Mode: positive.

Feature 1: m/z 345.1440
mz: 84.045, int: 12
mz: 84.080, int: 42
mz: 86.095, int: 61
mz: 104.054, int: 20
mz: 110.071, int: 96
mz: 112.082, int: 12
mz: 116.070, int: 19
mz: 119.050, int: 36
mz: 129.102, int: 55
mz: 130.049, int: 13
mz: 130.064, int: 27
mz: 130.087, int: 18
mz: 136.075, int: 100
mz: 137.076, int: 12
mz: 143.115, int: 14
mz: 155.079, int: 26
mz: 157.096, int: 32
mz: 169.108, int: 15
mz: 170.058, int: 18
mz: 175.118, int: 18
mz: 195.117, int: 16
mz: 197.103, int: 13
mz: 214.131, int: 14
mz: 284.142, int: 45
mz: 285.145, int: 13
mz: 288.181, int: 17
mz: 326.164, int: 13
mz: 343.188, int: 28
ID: Ion formula probably C18H21N2O5+. This scan alone may not settle the call. Retention 131 s.

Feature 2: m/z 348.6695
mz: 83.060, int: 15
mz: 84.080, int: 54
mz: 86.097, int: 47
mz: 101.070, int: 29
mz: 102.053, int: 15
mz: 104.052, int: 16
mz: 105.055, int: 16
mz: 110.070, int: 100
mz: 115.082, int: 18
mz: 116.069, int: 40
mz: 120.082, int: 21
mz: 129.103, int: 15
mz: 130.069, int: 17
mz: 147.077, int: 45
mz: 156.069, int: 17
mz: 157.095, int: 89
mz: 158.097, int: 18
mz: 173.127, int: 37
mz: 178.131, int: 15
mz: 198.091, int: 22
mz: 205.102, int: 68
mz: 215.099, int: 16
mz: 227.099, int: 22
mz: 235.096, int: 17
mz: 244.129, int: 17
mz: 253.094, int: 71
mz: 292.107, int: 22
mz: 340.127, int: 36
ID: Small ions: 116.069 C5H10NO2+, 110.070 C5H8N3+, 101.070 C4H9N2O+, 84.080 C5H10N+, 83.060 C4H7N2+. Commonly read as 110.070 (histidine immonium), 84.080 (lysine or pipecolate immonium), though other structures fit. Retention 126 s.

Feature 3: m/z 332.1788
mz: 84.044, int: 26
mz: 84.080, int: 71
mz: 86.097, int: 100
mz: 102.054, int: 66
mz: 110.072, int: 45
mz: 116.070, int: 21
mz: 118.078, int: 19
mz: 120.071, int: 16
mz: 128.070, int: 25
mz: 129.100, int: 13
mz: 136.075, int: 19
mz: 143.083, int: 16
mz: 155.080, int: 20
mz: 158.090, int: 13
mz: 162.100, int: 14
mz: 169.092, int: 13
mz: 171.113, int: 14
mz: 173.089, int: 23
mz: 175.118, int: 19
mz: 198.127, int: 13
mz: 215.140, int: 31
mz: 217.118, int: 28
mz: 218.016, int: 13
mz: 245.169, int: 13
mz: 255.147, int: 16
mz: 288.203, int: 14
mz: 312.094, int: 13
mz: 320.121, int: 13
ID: Losses from the precursor: C8H13NO5 to 129.100. Small ions: 128.070 C6H10NO2+, 116.070 C5H10NO2+, 102.054 C4H8NO2+, 86.097 C5H12N+, 84.080 C5H10N+, 84.044 C4H6NO+. Commonly read as 86.097 (leucine or isoleucine immonium), 84.080 (lysine or pipecolate immonium), 84.044 (glutamate or glutamine fragment), though other structures fit. Retention 130 s.

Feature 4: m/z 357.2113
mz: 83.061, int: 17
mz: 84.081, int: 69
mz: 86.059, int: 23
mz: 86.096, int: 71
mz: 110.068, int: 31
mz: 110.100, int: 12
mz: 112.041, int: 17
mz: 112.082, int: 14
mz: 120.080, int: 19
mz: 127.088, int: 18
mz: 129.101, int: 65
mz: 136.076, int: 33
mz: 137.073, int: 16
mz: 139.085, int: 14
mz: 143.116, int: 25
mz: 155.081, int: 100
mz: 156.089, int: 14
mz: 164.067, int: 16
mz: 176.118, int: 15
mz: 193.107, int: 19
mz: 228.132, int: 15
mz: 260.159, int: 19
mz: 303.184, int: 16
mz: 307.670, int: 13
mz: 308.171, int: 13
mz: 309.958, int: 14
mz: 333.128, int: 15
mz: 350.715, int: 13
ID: Ion formula probably C16H29N4O5+. This scan alone may not settle the call. (p = 0.51). Retention 130 s.
Peak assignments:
- 84.081 C5H10N+
- 86.059 C4H8NO+
- 86.096 C5H12N+
- 120.080 C8H10N+
- 129.101 C6H13N2O+
- 136.076 C8H10NO+
- 139.085 C7H11N2O+
- 155.081 C7H11N2O2+
- 176.118 C10H14N3+
- 193.107 C9H13N4O+
- 228.132 C10H18N3O3+
- 260.159 C11H22N3O4+

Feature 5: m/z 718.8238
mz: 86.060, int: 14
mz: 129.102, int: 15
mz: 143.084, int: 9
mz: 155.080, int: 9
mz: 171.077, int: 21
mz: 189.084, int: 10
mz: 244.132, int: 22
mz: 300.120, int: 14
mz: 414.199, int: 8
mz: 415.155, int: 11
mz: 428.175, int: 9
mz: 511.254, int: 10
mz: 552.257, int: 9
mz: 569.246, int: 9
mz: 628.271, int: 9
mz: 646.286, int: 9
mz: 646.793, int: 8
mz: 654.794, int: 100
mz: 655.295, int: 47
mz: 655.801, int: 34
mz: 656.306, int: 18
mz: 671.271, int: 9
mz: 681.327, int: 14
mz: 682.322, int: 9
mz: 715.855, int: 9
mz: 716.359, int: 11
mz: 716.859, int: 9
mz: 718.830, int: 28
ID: Small ions: 143.084 C11H11+, 129.102 C6H13N2O+, 86.060 C4H8NO+. Retention 133 s.

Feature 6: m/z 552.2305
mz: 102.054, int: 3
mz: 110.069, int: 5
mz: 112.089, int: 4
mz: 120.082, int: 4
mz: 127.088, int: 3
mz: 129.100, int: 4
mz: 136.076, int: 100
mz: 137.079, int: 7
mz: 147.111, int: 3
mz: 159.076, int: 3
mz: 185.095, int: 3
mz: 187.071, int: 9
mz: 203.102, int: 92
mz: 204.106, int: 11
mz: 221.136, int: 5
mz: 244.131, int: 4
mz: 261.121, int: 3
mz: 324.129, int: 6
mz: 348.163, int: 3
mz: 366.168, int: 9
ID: Tentatively CC(NC(=O)C(N)CC(=O)O)C(=O)NC(Cc1ccc(O)cc1)C(=O)N1CCCC1C(=O)NC(CO)C(=O)O or a related isomer (C24H33N5O10, [M+H]+). (p = 0.52). Retention 130 s.
Ranked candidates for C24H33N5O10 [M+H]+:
- CC(NC(=O)C(N)CC(=O)O)C(=O)NC(Cc1ccc(O)cc1)C(=O)N1CCCC1C(=O)NC(CO)C(=O)O, p=0.52
- something else, p=0.48
Peak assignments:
- 136.076 C8H10NO+
- 187.071 C7H11N2O4+
- 203.102 C8H15N2O4+
- 366.168 C22H24NO4+

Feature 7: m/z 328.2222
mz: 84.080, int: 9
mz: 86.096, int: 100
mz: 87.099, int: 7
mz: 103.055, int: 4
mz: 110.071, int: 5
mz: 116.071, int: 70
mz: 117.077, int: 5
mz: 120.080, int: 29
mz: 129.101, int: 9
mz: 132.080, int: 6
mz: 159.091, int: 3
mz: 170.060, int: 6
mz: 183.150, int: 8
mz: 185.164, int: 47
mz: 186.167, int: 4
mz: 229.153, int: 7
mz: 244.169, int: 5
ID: Tentatively Ile-Val-Pro, CCC(C)C(N)C(=O)NC(C(=O)N1CCCC1C(=O)O)C(C)C or a related isomer (C16H29N3O4, [M+H]+). (p = 0.50). Retention 143 s.
Ranked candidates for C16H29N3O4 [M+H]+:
- Val-Leu-Pro, CC(C)CC(NC(=O)C(N)C(C)C)C(=O)N1CCCC1C(=O)O, p=0.04
- Leu-Val-Pro, CC(C)CC(N)C(=O)NC(C(=O)N1CCCC1C(=O)O)C(C)C, p=0.04
- Val-Ile-Pro, CCC(C)C(NC(=O)C(N)C(C)C)C(=O)N1CCCC1C(=O)O, p=0.03
- Ile-Val-Pro, CCC(C)C(N)C(=O)NC(C(=O)N1CCCC1C(=O)O)C(C)C, p=0.03
- something else, p=0.86
Peak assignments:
- 84.080 C5H10N+
- 86.096 C5H12N+
- 110.071 C5H8N3+
- 116.071 C5H10NO2+
- 120.080 C8H10N+
- 129.101 C6H13N2O+
- 132.080 C9H10N+
- 185.164 C10H21N2O+
- 229.153 C11H21N2O3+

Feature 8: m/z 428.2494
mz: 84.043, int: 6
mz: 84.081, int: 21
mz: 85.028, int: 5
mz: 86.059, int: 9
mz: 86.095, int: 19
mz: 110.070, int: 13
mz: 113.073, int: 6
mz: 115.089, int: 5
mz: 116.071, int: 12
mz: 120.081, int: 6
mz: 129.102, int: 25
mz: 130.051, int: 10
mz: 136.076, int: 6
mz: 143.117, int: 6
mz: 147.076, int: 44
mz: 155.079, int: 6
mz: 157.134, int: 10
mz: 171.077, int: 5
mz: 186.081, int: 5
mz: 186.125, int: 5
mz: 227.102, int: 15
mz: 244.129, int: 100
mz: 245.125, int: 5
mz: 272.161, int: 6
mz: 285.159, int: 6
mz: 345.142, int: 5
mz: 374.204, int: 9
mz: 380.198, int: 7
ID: Ion C19H34N5O6+, likely [M+H]+ of C19H33N5O6; structure open. Class: Polypeptides. This scan alone may not settle the call. (p = 0.87). Retention 132 s.
Ranked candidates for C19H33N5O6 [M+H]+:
- CCC(C)C(NC(=O)C(C)N)C(=O)N1CCCC1C(=O)NC(CCC(N)=O)C(=O)O (in silico), p=0.11
- CC(C)CC(NC(=O)C(C)N)C(=O)N1CCCC1C(=O)NC(CCC(N)=O)C(=O)O (in silico), p=0.07
- something else, p=0.82
Peak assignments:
- 84.043 C4H6NO+
- 84.081 C5H10N+
- 85.028 C4H5O2+
- 86.059 C4H8NO+
- 110.070 C5H8N3+
- 116.071 C5H10NO2+
- 129.102 C6H13N2O+
- 136.076 C8H10NO+
- 143.117 C7H15N2O+
- 147.076 C5H11N2O3+
- 157.134 C8H17N2O+
- 171.077 C7H11N2O3+
- 227.102 C10H15N2O4+
- 244.129 C10H18N3O4+
- 285.159 C17H21N2O2+

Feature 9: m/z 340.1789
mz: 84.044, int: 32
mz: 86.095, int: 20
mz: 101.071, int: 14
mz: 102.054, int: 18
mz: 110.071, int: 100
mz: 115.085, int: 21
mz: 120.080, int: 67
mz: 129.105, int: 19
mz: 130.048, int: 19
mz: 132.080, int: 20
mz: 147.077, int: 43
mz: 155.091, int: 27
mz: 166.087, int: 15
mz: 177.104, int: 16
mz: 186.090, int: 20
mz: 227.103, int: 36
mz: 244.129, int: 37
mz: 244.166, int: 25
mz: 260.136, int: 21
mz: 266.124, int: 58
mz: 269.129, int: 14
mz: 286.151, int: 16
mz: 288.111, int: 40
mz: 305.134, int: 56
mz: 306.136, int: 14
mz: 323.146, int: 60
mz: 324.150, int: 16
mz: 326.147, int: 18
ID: Ion formula probably C18H22N5O2+. This scan alone may not settle the call. Retention 124 s.

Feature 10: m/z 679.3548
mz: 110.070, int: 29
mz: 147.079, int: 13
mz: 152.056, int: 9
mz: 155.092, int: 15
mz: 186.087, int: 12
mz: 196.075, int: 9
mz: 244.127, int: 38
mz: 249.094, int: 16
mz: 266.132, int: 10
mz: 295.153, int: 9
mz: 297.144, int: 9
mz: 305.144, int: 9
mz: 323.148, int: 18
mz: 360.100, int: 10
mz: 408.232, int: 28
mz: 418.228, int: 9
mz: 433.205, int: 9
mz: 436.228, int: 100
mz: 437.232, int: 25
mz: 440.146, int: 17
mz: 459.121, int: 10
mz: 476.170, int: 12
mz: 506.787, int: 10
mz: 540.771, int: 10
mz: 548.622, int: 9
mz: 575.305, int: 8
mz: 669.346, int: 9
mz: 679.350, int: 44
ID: Ion formula probably C29H47N10O9+. This scan alone may not settle the call. (p = 0.75). Retention 129 s.
Ranked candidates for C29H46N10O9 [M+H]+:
- CC(C)CC(NC(=O)CNC(=O)C(CCC(N)=O)NC(=O)C(N)Cc1cnc[nH]1)C(=O)N1CCCC1C(=O)NC(CCC(N)=O)C(=O)O, p=0.25
- CC(NC(=O)C(NC(=O)C(Cc1cnc[nH]1)NC(=O)C(N)CCC(N)=O)C(C)C)C(=O)N1CCCC1C(=O)NC(CCC(N)=O)C(=O)O (in silico), p=0.04
- something else, p=0.71
Peak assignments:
- 110.070 C5H8N3+
- 152.056 C5H6N5O+
- 155.092 C6H11N4O+
- 186.087 C7H12N3O3+
- 196.075 C13H10NO+
- 244.127 C10H18N3O4+
- 476.170 C14H24N10O9+•
- 575.305 C25H39N10O6+
- 679.350 C29H47N10O9+ (precursor)

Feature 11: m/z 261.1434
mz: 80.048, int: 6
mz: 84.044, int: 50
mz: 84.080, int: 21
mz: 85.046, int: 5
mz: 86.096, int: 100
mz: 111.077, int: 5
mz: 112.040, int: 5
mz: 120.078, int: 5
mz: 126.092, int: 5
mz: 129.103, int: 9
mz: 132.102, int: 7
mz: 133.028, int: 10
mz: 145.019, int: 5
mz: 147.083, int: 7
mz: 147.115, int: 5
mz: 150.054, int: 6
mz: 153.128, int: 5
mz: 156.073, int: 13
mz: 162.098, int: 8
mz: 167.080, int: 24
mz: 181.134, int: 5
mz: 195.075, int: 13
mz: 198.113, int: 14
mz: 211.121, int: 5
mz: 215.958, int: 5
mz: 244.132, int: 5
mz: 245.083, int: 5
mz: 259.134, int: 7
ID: Tentatively gamma-Glutamylleucine, CC(C)CC(NC(=O)CCC(N)C(=O)O)C(=O)O or a related isomer (C11H20N2O5, [M+H]+). Class: Carboxylic acids and derivatives. (p = 0.56). Retention 129 s.
Ranked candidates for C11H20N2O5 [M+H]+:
- gamma-Glutamylleucine, CC(C)CC(NC(=O)CCC(N)C(=O)O)C(=O)O, p=0.34
- gamma-Glu-Ile, CCC(C)C(NC(=O)CCC(N)C(=O)O)C(=O)O, p=0.14
- something else, p=0.52
Peak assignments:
- 80.048 C5H6N+
- 84.044 C4H6NO+
- 84.080 C5H10N+
- 86.096 C5H12N+
- 112.040 C5H6NO2+
- 126.092 C7H12NO+
- 132.102 C6H14NO2+
- 133.028 C8H5O2+
- 150.054 C8H8NO2+
- 167.080 C8H11N2O2+
- 195.075 C9H11N2O3+

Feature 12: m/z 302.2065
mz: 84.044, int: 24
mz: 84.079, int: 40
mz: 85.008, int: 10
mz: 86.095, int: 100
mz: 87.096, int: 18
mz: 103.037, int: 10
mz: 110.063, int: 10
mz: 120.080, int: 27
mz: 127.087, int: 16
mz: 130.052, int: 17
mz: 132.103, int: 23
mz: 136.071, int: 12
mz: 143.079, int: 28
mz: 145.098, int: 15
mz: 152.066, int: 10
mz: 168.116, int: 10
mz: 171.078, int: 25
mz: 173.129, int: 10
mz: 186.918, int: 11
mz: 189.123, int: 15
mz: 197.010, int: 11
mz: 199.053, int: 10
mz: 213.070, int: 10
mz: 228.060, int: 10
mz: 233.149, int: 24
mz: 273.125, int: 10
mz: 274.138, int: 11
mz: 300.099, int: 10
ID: Ion formula probably C14H28N3O4+. This scan alone may not settle the call. Retention 128 s.

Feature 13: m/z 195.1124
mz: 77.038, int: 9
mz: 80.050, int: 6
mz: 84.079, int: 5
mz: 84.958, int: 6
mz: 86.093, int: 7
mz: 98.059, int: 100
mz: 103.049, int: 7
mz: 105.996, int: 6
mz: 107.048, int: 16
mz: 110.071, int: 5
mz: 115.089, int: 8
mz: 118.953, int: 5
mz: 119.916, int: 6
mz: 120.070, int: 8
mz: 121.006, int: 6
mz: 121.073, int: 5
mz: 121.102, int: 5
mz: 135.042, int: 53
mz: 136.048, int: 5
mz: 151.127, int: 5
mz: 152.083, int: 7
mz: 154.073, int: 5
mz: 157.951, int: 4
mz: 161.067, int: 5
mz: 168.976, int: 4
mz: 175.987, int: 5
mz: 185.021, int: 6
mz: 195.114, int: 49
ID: Composition C10H15N2O2+; not identified further. This scan alone may not settle the call. (p = 0.92). Retention 124 s.
Peak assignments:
- 77.038 C6H5+
- 80.050 C5H6N+
- 98.059 C5H8NO+
- 103.049 C3H7N2O2+
- 107.048 C7H7O+
- 135.042 C8H7O2+

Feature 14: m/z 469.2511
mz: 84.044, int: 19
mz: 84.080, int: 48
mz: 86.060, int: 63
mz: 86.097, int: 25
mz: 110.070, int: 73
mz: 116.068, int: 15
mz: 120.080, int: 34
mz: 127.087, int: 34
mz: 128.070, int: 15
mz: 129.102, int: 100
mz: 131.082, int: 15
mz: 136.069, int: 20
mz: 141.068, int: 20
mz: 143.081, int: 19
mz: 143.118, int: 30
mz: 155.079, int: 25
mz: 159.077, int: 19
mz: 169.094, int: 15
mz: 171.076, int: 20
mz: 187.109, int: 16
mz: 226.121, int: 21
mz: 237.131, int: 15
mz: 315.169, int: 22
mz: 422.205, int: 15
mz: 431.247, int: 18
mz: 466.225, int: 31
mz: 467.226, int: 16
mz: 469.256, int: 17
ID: Small ions: 143.118 C7H15N2O+, 129.102 C6H13N2O+, 128.070 C6H10NO2+, 127.087 C6H11N2O+, 120.080 C8H10N+, 110.070 C5H8N3+, 86.060 C4H8NO+, 84.080 C5H10N+, 84.044 C4H6NO+. Commonly read as 120.080 (phenylalanine immonium), 110.070 (histidine immonium), 84.080 (lysine or pipecolate immonium), though other structures fit. Retention 133 s.

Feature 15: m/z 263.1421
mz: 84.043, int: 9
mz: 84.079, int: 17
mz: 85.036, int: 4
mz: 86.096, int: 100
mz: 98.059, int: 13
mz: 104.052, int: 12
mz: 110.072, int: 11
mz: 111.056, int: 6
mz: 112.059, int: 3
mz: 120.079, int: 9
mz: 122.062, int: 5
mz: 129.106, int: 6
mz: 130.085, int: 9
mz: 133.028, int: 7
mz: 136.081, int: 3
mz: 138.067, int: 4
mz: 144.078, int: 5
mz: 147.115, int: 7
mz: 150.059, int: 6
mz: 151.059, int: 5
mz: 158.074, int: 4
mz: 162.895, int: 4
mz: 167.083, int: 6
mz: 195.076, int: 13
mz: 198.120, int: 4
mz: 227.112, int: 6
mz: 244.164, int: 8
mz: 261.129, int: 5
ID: Tentatively Leu-met, CSCCC(NC(=O)C(N)CC(C)C)C(=O)O or a related isomer (C11H22N2O3S, [M+H]+). Class: Carboxylic acids and derivatives. (p = 0.56). Retention 125 s.
Peak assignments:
- 84.043 C4H6NO+
- 86.096 C5H12N+
- 98.059 C5H8NO+
- 104.052 C4H10NS+
- 120.079 C8H10N+
- 130.085 C6H12NO2+
- 133.028 C8H5O2+

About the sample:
Acquired on: maXis
Preparation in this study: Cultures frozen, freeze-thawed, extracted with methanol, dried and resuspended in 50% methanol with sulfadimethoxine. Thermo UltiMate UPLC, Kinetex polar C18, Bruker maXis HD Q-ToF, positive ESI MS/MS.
Extract: methanol
Run type: medium control
Medium: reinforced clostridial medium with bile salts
Strain: Coprobacillus sp. 8_2_54BFAA
Method: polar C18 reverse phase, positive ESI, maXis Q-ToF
Time: 72 h anaerobic incubation
Project: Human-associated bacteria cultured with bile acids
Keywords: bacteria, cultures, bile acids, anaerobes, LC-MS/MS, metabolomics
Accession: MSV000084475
